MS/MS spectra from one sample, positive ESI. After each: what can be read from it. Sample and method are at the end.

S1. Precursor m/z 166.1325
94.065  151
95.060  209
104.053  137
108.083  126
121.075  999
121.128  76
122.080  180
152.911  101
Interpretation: Likely formula C9H15N3 ([M+H]+, ion C9H16N3+). RT = 193 s.
Fragment ions: 121.075: C7H9N2+; 95.060: C5H7N2+; 94.065: C6H8N+
Candidates for C9H15N3 [M+H]+, with the chance of each: N',N'-dimethyl-N-pyridin-2-ylethane-1,2-diamine, CN(C)CCNc1ccccn1, p=0.22; something else, p=0.78

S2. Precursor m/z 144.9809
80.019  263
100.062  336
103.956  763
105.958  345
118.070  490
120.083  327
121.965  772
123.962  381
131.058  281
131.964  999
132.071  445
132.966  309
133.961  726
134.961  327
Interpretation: Likely inorganic or metal-containing ion. RT = 543 s

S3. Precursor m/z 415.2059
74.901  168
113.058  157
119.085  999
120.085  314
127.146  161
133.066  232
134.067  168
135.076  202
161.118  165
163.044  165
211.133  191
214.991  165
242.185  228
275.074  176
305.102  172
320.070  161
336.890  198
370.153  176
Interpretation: Tentative composition C26H27N2O3+. A better scan would help confirm this. Some main peaks are unassigned, so the spectrum may be mixed. RT = 331 s

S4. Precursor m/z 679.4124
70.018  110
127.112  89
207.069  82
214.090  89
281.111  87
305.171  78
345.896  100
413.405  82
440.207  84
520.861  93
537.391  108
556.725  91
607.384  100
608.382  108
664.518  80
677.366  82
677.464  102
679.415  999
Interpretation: Tentative composition C39H60NaO8+. Another ion of the same compound would help confirm this. RT = 418 s

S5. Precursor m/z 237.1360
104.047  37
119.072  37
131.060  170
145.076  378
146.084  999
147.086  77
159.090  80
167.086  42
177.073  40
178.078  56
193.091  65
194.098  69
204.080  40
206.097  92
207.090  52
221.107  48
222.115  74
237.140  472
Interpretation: Likely formula C16H16N2 ([M+H]+, ion C16H17N2+). RT = 214 s.
Fragment ions: 237.140: C16H17N2+ (precursor); 221.107: C15H13N2+; 207.090: C14H11N2+; 206.097: C15H12N+; 194.098: C14H12N+; 167.086: C13H11+; 159.090: C10H11N2+; 145.076: C9H9N2+; 131.060: C8H7N2+

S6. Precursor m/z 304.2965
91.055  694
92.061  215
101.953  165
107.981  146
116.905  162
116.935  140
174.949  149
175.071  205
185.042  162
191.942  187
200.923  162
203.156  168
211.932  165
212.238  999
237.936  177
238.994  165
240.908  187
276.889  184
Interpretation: Tentatively Benzododecinium, CCCCCCCCCCCC[N+](C)(C)Cc1ccccc1 or a related isomer (C21H38N, [M]+). Some main peaks are unassigned, so the spectrum may be mixed. RT = 326 s

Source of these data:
MS platform: maXis
This injection: dose: 10 µM; extract: methanol; run type: standard
Title: NIH Pharmacologically Active Library
